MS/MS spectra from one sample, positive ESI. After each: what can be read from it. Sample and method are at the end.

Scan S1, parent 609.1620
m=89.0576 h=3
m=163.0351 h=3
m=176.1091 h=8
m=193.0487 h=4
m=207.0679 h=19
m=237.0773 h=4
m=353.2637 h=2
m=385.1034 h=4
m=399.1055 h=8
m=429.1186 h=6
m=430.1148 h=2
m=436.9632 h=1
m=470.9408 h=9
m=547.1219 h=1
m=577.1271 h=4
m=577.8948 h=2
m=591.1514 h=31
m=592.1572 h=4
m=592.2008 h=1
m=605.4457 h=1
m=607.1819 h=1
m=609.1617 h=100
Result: The ion is C31H29O13+. This scan alone may not settle the call. Retention 15.5 min.

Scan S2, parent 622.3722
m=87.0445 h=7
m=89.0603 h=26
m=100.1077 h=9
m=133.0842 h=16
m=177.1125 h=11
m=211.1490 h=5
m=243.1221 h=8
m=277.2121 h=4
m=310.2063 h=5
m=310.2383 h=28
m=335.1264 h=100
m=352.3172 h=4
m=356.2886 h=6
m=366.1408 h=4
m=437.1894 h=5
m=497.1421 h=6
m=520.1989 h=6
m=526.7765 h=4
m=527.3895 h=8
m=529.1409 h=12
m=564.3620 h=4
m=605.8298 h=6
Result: Unknown. Retention 15.7 min.

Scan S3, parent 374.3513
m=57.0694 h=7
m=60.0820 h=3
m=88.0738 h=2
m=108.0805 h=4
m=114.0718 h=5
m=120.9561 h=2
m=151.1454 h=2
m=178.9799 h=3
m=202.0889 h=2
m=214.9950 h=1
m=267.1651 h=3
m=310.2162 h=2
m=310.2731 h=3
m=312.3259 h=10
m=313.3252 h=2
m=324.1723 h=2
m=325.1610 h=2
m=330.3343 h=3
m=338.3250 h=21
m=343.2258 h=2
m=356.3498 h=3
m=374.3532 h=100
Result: No confident match or formula. Retention 15.8 min.

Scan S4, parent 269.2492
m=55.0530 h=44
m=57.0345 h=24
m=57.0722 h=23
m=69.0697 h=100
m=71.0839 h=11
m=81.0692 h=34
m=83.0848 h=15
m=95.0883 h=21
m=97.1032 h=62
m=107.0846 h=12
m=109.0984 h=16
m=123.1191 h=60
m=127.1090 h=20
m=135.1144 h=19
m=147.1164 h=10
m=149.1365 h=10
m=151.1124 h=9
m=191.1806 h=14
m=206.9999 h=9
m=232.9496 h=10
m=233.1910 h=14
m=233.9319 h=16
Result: C17H33O2+; most likely C17H32O2 as [M+H]+. No structure assigned. Much of the strong signal is not assigned to this ion. Retention 15.8 min.

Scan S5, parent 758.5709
m=60.0810 h=2
m=83.0850 h=2
m=86.0961 h=7 = C5H12N+
m=102.0676 h=3
m=146.9838 h=12 = C4H4O4P+
m=177.1145 h=3
m=184.0744 h=100 = C5H15NO4P+
m=185.0764 h=5
m=575.4933 h=6
m=655.2408 h=2
m=699.4816 h=6
m=758.5654 h=19 = C42H81NO8P+ (precursor)
Result: Probably PC 34:2, C42H80NO8P, as [M+H]+. This scan alone may not settle the call. (p = 0.70). Retention 15.8 min.

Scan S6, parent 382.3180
m=57.0708 h=35 = C4H9+
m=59.0477 h=5
m=69.0695 h=4
m=71.0860 h=29 = C5H11+
m=72.0867 h=4
m=83.0867 h=4
m=85.1049 h=8
m=89.0603 h=100 = C4H9O2+
m=91.0569 h=8
m=91.0750 h=6 = C4H11O2+
m=97.1018 h=5 = C7H13+
m=133.0869 h=47 = C6H13O3+
m=169.0378 h=5
m=171.1741 h=5 = C11H23O+
m=215.1990 h=4
m=239.1500 h=11 = C10H23O6+
m=249.1880 h=6
m=327.1396 h=4
m=333.0519 h=4
m=334.0508 h=5
m=351.1344 h=4
m=365.2908 h=9 = C19H41O6+ (loss of NH3)
Result: [M+NH4]+ of C19H40O6; a weak lead is 3,6,9,12,15-Pentaoxatetracosan-1-ol, CCCCCCCCCOCCOCCOCCOCCOCCO or something close to it. Class: Organooxygen compounds. (p = 0.51). Retention 15.9 min.
Ranked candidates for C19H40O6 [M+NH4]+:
- 3,6,9,12,15-Pentaoxatetracosan-1-ol, CCCCCCCCCOCCOCCOCCOCCOCCO, p=37%
- CCC(C)CCCCCOCCOCCOCCOCCOCCO, p=7%
- CCCCCCC(C)COCCOCCOCCOCCOCCO, p=7%
- CCCC(C)CCCCOCCOCCOCCOCCOCCO, p=5%
- CCCCCC(C)CCOCCOCCOCCOCCOCCO, p=5%
- other, p=39%

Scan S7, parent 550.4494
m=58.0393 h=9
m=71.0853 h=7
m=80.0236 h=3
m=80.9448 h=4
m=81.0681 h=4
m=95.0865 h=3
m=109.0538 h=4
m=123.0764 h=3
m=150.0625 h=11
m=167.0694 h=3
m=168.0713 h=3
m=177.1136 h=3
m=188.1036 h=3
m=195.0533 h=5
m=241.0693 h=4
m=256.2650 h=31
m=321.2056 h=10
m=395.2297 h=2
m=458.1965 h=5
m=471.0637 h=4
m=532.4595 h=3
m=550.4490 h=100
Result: Unknown. Retention 16.0 min.

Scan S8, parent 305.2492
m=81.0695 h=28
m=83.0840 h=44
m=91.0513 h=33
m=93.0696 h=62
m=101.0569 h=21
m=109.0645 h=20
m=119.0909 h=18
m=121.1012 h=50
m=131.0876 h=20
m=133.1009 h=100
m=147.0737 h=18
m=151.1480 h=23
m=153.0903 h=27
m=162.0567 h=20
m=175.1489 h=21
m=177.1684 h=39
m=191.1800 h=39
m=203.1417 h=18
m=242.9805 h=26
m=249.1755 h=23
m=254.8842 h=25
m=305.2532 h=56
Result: Tentative formulas, best first: C20H33O2+ (45% of fragment height). If right, neutral C20H32O2, [M+H]+. If C20H33O2+: assigned ions: 191.1800 C14H23+, 175.1489 C13H19+, 151.1480 C11H19+, 133.1009 C10H13+, 121.1012 C9H13+, 109.0645 C7H9O+, 93.0696 C7H9+, 81.0695 C6H9+. Retention 16.0 min.

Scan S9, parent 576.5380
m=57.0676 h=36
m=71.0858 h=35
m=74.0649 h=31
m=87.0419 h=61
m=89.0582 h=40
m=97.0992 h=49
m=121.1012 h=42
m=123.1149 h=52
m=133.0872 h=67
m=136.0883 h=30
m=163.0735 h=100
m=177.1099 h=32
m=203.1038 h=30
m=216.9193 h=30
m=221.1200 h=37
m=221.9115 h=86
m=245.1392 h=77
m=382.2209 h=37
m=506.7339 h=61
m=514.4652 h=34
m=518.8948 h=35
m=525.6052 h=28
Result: No confident match or formula. Retention 16.0 min.

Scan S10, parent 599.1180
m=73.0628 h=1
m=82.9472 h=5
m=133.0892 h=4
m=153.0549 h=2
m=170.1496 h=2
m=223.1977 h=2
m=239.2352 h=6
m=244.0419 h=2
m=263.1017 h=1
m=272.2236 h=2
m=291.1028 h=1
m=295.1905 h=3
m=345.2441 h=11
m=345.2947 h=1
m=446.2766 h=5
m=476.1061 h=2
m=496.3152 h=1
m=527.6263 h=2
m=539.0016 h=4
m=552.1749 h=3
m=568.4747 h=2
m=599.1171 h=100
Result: Tentative composition C30H24NaO12+. This scan alone may not settle the call. Retention 16.1 min.

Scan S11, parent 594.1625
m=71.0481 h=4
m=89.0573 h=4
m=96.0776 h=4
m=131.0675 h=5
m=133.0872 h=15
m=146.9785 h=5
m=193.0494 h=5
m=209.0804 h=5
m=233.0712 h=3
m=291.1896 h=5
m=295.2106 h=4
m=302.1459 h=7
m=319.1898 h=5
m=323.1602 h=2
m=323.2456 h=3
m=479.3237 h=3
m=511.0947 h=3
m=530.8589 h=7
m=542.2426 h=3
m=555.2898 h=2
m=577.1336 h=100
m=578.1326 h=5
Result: Precursor loses NH3 to 577.1336. Retention 16.2 min.

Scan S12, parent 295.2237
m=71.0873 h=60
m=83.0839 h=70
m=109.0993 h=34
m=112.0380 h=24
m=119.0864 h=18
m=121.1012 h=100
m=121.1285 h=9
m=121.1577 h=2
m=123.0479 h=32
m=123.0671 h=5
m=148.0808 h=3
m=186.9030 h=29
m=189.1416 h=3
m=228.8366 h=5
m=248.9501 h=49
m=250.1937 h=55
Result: No confident match or formula. Retention 16.3 min.

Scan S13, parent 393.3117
m=57.0683 h=3
m=86.0979 h=4
m=91.0547 h=4 = C7H7+
m=95.0506 h=6 = C6H7O+
m=102.0630 h=3
m=123.1182 h=3 = C9H15+
m=126.0539 h=63 = C4H9NNaO2+
m=139.0739 h=5 = C6H12NaO2+
m=154.1355 h=4
m=268.2649 h=10 = C17H34NO+
m=286.9566 h=4
m=290.2476 h=53
m=307.1913 h=3
m=307.2274 h=4
m=309.1519 h=8
m=325.1031 h=5
m=335.3053 h=41
m=336.3062 h=5
m=347.0830 h=5
m=364.0042 h=3
m=375.1389 h=6
m=393.3112 h=100 = C21H42N2NaO3+ (precursor)
Result: [M+Na]+ of C21H42N2O3; a weak lead is Myristamidopropyl betaine, CCCCCCCCCCCCCC(=O)NCCC[N+](C)(C)CC(=O)[O-] or something close to it. Class: Carboxylic acids and derivatives. (p = 0.70). Retention 16.4 min.
Ranked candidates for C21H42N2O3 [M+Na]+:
- Myristamidopropyl betaine, CCCCCCCCCCCCCC(=O)NCCC[N+](C)(C)CC(=O)[O-], p=70%
- other, p=30%

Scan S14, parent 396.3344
m=57.0701 h=37 = C4H9+
m=60.0802 h=4
m=67.0553 h=5 = C5H7+
m=71.0855 h=37 = C5H11+
m=73.0654 h=7 = C4H9O+
m=81.0716 h=5
m=85.1017 h=34 = C6H13+
m=87.0437 h=5 = C4H7O2+
m=89.0603 h=100 = C4H9O2+
m=99.1160 h=10 = C7H15+
m=107.0705 h=3
m=133.0859 h=81 = C6H13O3+
m=141.1629 h=6
m=151.0999 h=6
m=169.0480 h=4
m=177.1109 h=9
m=185.1879 h=6
m=229.2148 h=5
m=239.1493 h=14 = C10H23O6+
m=273.2410 h=4
m=291.2519 h=4
m=379.3024 h=4
Result: [M+NH4]+ of C20H42O6; a weak lead is 2-[2-[2-[2-(2-decoxyethoxy)ethoxy]ethoxy]ethoxy]ethanol, CCCCCCCCCCOCCOCCOCCOCCOCCO or something close to it. Class: Organooxygen compounds. (p = 0.51). Retention 16.5 min.
Ranked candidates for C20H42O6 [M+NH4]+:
- 2-[2-[2-[2-(2-decoxyethoxy)ethoxy]ethoxy]ethoxy]ethanol, CCCCCCCCCCOCCOCCOCCOCCOCCO, p=51%
- CCCCC(C)CCCCOCCOCCOCCOCCOCCO, p=6%
- CCCCCCC(C)CCOCCOCCOCCOCCOCCO, p=5%
- CC(C)CCCCCCCOCCOCCOCCOCCOCCO, p=4%
- CCCCCC(C)CCCOCCOCCOCCOCCOCCO, p=4%
- other, p=30%

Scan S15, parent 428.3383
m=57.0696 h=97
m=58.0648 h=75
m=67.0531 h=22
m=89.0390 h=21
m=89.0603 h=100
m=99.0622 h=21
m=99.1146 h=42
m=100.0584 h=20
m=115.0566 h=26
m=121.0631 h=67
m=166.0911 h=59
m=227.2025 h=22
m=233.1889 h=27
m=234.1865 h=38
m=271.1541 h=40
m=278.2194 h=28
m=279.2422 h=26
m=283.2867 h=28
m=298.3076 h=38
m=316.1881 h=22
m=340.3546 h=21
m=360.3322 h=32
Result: Tentative composition C24H46NO5+. Retention 16.5 min.

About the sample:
Organism: Mus musculus
MS platform: 6545 Q-TOF LC/MS
Study design: Bronchoalveolar lavage fluid from mice with or without induced acute respiratory distress syndrome was analysed by untargeted metabolomics. ARDS mice were treated with engineered extracellular vesicles carrying IL-10 or IL-4, and compared with sham-treated and LPS-only mice and with healthy controls.
Treatment: sham
Material: bronchoalveolar lavage fluid
Extract: chloroform-methanol-water (1:3:1)
Latitude and longitude as deposited: 40.00 N, 83.02 W
Health: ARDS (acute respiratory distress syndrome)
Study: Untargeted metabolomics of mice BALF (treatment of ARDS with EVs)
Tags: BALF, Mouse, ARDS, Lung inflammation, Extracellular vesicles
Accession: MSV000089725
